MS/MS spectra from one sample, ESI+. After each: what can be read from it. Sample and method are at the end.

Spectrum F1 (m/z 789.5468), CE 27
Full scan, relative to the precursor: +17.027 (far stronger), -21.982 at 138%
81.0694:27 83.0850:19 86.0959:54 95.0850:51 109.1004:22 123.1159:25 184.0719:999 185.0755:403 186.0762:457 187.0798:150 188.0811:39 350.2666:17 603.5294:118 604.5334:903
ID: Composition C42H79NO10P+; not identified further. What was isolated is the M+1 isotope of that ion. Eluted at 11.1 min.

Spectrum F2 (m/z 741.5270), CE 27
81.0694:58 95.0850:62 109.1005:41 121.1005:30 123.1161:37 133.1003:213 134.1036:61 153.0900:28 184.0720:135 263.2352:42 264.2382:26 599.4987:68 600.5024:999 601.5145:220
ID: Composition C41H75NO8P+; not identified further. What was isolated is the M+1 isotope of that ion. Eluted at 11.2 min.

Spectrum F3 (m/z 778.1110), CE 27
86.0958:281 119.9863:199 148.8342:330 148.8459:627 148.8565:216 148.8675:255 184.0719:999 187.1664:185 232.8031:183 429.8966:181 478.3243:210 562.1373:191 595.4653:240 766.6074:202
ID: By mass alone: 86.0958 C5H12N+. No formula scored well. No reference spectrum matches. Eluted at 11.2 min.

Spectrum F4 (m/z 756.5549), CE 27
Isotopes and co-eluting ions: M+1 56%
86.0960:27 124.9991:16 184.0720:999[C5H15NO4P+] 756.5483:14[precursor]
ID: C42H79NO8P+; most likely C42H78NO8P as [M+H]+. No structure assigned. Class: Glycerophospholipids. Confidence 0.93. Eluted at 11.1 min.

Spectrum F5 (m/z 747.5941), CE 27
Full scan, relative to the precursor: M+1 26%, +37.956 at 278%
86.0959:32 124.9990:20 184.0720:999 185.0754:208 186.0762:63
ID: Probably SM 36:2;O3, C41H81N2O7P, as [M+H]+. What was isolated is the M+2 isotope of that ion. Confidence 0.72. Eluted at 11.2 min.

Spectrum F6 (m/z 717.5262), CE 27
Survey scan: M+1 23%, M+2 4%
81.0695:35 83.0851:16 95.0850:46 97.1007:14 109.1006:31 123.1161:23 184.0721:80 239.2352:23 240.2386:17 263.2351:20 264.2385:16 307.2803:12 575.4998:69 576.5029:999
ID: Composition C39H75NO8P+; not identified further. What was isolated is the M+1 isotope of that ion. Eluted at 11.1 min.

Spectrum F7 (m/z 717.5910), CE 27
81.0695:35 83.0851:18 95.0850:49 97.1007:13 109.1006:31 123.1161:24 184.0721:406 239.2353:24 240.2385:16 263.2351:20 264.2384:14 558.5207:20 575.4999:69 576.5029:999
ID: Composition C40H82N2O6P+; not identified further. The spectrum may be mixed. Eluted at 11.2 min.

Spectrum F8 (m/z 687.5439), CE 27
95.0848:14 105.0692:20 119.0848:10 184.0720:12 206.1887:151[C14H24N+] 217.1935:30 234.2198:999[C16H28N+] 312.3235:17 336.3233:55[C22H42NO+] 364.3540:10 462.4633:13 528.5099:765[C36H66NO+] 546.5203:97[C36H68NO2+]
ID: Probably PE-Cer 36:2;O2, C38H75N2O6P, as [M+H]+. Confidence 0.77. Eluted at 11.1 min.

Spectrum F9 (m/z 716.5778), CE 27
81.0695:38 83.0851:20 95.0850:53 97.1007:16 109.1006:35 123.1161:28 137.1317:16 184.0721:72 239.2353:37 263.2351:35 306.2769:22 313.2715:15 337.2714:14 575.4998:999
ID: Ion formula probably C40H80N2O6P+. What was isolated is the M+1 isotope of that ion. The spectrum may be mixed. Eluted at 11.2 min.

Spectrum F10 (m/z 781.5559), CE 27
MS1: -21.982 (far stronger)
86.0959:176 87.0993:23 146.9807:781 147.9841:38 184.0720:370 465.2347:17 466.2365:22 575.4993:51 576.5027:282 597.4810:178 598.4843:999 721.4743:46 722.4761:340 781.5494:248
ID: Probably PC 36:5, C44H78NO8P, as [M+H]+. What was isolated is the M+1 isotope of that ion. Confidence 0.87. Eluted at 11.1 min.

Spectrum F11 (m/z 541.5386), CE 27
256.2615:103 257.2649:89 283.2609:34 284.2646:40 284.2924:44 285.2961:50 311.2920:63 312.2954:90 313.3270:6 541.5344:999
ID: Composition C34H70NO3+; not identified further. What was isolated is the M+1 isotope of that ion. Eluted at 11.1 min.

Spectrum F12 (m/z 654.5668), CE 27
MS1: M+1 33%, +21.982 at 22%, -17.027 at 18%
81.0694:65[C6H9+] 83.0851:57[C6H11+] 95.0850:89[C7H11+] 97.1006:81[C7H13+] 109.1006:78[C8H13+] 245.2247:84[C18H29+] 263.2351:80[C18H31O+] 265.2505:57[C18H33O+] 337.2712:221[C21H37O3+] 339.2868:999[C21H39O3+] 355.2816:200[C21H39O4+] 493.3846:60 601.5149:149[C39H69O4+ (loss of 2 H2O + NH3)] 619.5253:210[C39H71O5+ (loss of H2O + NH3)]
ID: Ion formula probably C39H76NO6+. Eluted at 11.2 min.

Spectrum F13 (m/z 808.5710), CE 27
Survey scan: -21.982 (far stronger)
86.0960:74[C5H12N+] 124.9990:20 146.9808:201 147.9840:16 148.9850:17 184.0720:999[C5H15NO4P+] 602.5169:17 603.5212:65 623.4970:29 624.4998:79 625.5031:262[C40H67NO4+•] 748.4918:14 749.4948:99[C39H74O11P+ (loss of C3H9N)] 808.5687:76[precursor]
ID: Ion formula probably C42H83NO11P+. The call may need more than this one scan. Confidence 0.82. Eluted at 11.2 min.
Possible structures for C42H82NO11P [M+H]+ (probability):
- CCCCCCCCCCCCCCCC(=O)OCC(COP(=O)([O-])OCC[N+](C)(C)C)OC(=O)CCCCCCCC1OOC(CCCCCCCC)O1 (0.24)
- something else (0.76)

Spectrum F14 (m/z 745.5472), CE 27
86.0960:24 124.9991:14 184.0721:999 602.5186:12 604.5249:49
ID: Ranked ion formulas (unconfirmed): C40H78N2O8P+ (score 0.16, explains 100%). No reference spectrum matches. The spectrum may be mixed. Eluted at 11.2 min.

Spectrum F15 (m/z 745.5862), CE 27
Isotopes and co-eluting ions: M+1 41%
86.0960:27 124.9991:15 184.0721:999[C5H15NO4P+] 602.5189:12 604.5247:50[C38H70NO4+]
ID: C41H82N2O7P+; most likely C41H81N2O7P as [M+H]+. No structure assigned. Confidence 0.79. Eluted at 11.2 min.

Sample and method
Sample origin: Helicoverpa armigera
Acquired on: Thermo Fusion Tribrid Orbitrap
Study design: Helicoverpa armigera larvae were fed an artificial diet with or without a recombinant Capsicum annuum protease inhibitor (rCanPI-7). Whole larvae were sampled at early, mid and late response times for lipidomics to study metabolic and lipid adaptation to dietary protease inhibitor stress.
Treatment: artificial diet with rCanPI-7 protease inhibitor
Time: late response (48 h)
Method: positive mode
Material: whole larvae
Medium: artificial diet
Data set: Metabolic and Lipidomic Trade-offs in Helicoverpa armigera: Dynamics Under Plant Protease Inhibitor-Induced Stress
